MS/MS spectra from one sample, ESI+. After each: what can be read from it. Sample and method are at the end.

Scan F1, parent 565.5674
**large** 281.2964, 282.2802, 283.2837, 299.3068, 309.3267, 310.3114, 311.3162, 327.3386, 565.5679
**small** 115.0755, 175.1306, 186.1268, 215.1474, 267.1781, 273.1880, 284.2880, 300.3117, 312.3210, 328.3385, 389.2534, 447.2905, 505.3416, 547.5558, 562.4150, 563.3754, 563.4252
Likely N-[2-(hexadecanoylamino)ethyl]octadecanamide, CCCCCCCCCCCCCCCCCC(=O)NCCNC(=O)CCCCCCCCCCCCCCC or a close isomer (C36H72N2O2, [M+H]+). Class: Fatty Acyls. Estimated probability 0.73. RT 541 s.
Peak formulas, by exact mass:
565.5679: C36H73N2O2+ precursor
310.3114: C20H40NO+
309.3267: C20H41N2+
299.3068: C18H39N2O+
282.2802: C18H36NO+
281.2964: C18H37N2+
Candidates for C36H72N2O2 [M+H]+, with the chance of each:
N-[2-(hexadecanoylamino)ethyl]octadecanamide, CCCCCCCCCCCCCCCCCC(=O)NCCNC(=O)CCCCCCCCCCCCCCC (73%)
not listed (27%)

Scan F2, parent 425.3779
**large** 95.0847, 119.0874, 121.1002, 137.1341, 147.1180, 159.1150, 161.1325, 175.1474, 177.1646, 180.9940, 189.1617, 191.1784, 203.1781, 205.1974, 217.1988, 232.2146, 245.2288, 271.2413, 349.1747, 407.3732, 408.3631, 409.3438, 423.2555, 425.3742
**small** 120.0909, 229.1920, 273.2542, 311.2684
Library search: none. Formula: undetermined. Fragments with one fitting formula: 161.1325 C12H17+, 121.1002 C9H13+, 95.0847 C7H11+. RT 541 s.

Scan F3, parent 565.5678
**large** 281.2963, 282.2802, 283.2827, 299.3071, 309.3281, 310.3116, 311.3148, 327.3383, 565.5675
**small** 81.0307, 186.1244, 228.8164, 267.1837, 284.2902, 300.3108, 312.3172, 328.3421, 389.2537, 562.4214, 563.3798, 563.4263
Likely N-[2-(hexadecanoylamino)ethyl]octadecanamide, CCCCCCCCCCCCCCCCCC(=O)NCCNC(=O)CCCCCCCCCCCCCCC or a close isomer (C36H72N2O2, [M+H]+). Class: Fatty Acyls. This scan alone may not settle the call. Estimated probability 0.74. RT 542 s.
Peak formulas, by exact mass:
565.5675: C36H73N2O2+ precursor
327.3383: C20H43N2O+
310.3116: C20H40NO+
282.2802: C18H36NO+
281.2963: C18H37N2+
Candidates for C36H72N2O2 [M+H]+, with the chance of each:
N-[2-(hexadecanoylamino)ethyl]octadecanamide, CCCCCCCCCCCCCCCCCC(=O)NCCNC(=O)CCCCCCCCCCCCCCC (74%)
not listed (26%)

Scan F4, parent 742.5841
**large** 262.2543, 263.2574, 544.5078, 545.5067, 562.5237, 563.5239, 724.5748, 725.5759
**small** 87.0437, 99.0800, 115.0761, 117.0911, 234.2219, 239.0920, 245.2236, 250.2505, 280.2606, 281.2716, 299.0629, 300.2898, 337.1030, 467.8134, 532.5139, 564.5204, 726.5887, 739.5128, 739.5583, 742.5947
Ion formula C42H80NO9+; adduct and structure open. RT 542 s.

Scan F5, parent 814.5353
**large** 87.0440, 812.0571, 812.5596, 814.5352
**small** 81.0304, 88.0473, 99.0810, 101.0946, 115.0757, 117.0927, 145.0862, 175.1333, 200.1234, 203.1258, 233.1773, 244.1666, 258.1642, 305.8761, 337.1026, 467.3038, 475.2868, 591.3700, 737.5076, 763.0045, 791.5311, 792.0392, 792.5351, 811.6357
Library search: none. Formula: undetermined. Fragments with one fitting formula: 145.0862 C7H13O3+, 115.0757 C6H11O2+, 99.0810 C6H11O+, 87.0440 C4H7O2+. RT 542 s.

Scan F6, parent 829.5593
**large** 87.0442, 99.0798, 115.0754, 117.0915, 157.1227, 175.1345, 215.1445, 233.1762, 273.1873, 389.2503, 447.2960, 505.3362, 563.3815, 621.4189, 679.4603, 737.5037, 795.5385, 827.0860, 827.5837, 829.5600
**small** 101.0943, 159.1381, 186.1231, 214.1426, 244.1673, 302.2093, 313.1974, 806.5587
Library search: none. Formula: undetermined. Fragments with one fitting formula: 159.1381 C9H19O2+, 157.1227 C9H17O2+, 117.0915 C6H13O2+, 115.0754 C6H11O2+, 87.0442 C4H7O2+. RT 542 s.

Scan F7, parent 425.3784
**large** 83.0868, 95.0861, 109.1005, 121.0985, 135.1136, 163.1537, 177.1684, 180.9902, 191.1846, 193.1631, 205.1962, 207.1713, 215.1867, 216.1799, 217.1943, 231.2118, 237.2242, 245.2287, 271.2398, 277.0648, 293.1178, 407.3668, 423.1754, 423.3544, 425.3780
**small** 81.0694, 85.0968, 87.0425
Best ion formula, uncertain: C30H49O+. RT 542 s.

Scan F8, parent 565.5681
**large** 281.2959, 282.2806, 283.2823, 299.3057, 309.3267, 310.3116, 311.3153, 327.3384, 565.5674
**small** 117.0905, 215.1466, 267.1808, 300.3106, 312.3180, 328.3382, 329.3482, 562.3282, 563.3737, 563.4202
Likely N-[2-(hexadecanoylamino)ethyl]octadecanamide, CCCCCCCCCCCCCCCCCC(=O)NCCNC(=O)CCCCCCCCCCCCCCC or a close isomer (C36H72N2O2, [M+H]+). Class: Fatty Acyls. This scan alone may not settle the call. Estimated probability 0.74. RT 543 s.
Peak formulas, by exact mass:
565.5674: C36H73N2O2+ precursor
327.3384: C20H43N2O+
310.3116: C20H40NO+
309.3267: C20H41N2+
299.3057: C18H39N2O+
281.2959: C18H37N2+
Candidates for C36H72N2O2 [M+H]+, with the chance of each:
N-[2-(hexadecanoylamino)ethyl]octadecanamide, CCCCCCCCCCCCCCCCCC(=O)NCCNC(=O)CCCCCCCCCCCCCCC (74%)
not listed (26%)

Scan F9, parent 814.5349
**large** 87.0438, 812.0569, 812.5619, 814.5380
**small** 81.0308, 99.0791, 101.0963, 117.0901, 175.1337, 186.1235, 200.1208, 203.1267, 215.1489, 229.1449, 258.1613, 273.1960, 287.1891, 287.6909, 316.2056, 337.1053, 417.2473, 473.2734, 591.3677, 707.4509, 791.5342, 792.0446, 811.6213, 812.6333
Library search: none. Formula: undetermined. Fragments with one fitting formula: 101.0963 C6H13O+, 87.0438 C4H7O2+. RT 543 s.

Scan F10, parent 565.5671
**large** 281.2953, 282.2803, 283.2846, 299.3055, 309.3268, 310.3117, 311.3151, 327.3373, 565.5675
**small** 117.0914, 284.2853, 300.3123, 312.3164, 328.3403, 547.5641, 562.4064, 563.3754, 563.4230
Likely N-[2-(hexadecanoylamino)ethyl]octadecanamide, CCCCCCCCCCCCCCCCCC(=O)NCCNC(=O)CCCCCCCCCCCCCCC or a close isomer (C36H72N2O2, [M+H]+). Class: Fatty Acyls. Estimated probability 0.73. RT 544 s.
Peak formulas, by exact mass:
565.5675: C36H73N2O2+ precursor
327.3373: C20H43N2O+
310.3117: C20H40NO+
309.3268: C20H41N2+
299.3055: C18H39N2O+
282.2803: C18H36NO+
281.2953: C18H37N2+
Candidates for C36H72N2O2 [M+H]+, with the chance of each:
N-[2-(hexadecanoylamino)ethyl]octadecanamide, CCCCCCCCCCCCCCCCCC(=O)NCCNC(=O)CCCCCCCCCCCCCCC (73%)
not listed (27%)

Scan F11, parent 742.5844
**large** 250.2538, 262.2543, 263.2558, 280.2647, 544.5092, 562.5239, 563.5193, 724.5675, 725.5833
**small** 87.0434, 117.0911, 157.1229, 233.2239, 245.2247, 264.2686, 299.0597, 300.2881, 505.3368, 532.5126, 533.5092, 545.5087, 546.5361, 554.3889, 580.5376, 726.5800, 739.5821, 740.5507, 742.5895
Ion formula C42H80NO9+; adduct and structure open. RT 544 s.

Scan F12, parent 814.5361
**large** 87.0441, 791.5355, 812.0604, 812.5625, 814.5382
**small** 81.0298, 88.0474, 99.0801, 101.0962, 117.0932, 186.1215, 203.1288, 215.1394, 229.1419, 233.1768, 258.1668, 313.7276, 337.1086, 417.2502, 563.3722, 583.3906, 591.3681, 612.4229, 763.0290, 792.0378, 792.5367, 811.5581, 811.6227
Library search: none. Formula: undetermined. Fragments with one fitting formula: 101.0962 C6H13O+, 87.0441 C4H7O2+. RT 544 s.

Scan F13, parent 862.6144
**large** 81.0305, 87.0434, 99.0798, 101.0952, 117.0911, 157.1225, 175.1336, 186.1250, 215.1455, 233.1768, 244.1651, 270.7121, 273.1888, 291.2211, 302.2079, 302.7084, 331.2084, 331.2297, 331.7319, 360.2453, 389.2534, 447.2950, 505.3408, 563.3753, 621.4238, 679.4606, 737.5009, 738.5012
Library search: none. Formula: undetermined. Fragments with one fitting formula: 157.1225 C9H17O2+, 117.0911 C6H13O2+, 87.0434 C4H7O2+. RT 547 s.

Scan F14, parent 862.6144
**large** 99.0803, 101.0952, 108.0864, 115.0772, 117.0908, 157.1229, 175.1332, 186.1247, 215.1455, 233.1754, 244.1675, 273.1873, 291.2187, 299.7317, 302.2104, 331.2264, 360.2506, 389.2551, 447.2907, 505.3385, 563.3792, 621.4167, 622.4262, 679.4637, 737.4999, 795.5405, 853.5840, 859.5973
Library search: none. Formula: undetermined. Fragments with one fitting formula: 157.1229 C9H17O2+. RT 547 s.

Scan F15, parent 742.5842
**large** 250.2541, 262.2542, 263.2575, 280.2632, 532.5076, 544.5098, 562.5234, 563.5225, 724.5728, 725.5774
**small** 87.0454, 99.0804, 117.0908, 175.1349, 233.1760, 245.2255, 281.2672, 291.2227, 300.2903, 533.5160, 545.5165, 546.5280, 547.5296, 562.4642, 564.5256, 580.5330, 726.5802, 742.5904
Ion formula C42H80NO9+; adduct and structure open. This scan alone may not settle the call. RT 548 s.

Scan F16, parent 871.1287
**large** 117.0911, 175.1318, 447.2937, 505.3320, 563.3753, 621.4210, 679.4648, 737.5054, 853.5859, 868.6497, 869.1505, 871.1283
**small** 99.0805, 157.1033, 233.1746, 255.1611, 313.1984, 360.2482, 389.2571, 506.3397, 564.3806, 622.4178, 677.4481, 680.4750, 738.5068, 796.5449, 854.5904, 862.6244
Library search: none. Formula: undetermined. Fragments with one fitting formula: 117.0911 C6H13O2+, 99.0805 C6H11O+. RT 548 s.

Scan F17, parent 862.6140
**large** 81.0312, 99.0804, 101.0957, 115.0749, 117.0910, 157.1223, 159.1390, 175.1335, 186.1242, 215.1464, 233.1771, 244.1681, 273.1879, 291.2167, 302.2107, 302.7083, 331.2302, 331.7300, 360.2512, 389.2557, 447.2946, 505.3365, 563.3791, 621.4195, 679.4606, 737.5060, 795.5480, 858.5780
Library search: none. Formula: undetermined. Fragments with one fitting formula: 157.1223 C9H17O2+, 117.0910 C6H13O2+, 99.0804 C6H11O+. RT 548 s.

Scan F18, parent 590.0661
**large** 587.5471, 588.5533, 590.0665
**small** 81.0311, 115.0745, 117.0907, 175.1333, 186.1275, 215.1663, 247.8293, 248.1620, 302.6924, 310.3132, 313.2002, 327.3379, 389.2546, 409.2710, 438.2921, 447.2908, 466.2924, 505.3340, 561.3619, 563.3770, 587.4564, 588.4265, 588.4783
Reads as inorganic or metal-containing ion. Estimated probability 0.80. RT 549 s.

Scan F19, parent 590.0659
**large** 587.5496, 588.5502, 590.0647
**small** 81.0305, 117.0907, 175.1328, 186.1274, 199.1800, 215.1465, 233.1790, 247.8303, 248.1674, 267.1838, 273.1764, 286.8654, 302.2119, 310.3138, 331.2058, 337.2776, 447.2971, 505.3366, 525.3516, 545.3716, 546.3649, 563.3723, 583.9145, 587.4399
Reads as inorganic or metal-containing ion. Estimated probability 0.80. RT 549 s.

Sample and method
Species: Homo sapiens
Mass spectrometer: maXis
Material: feces
Data set: Danone fermentation study
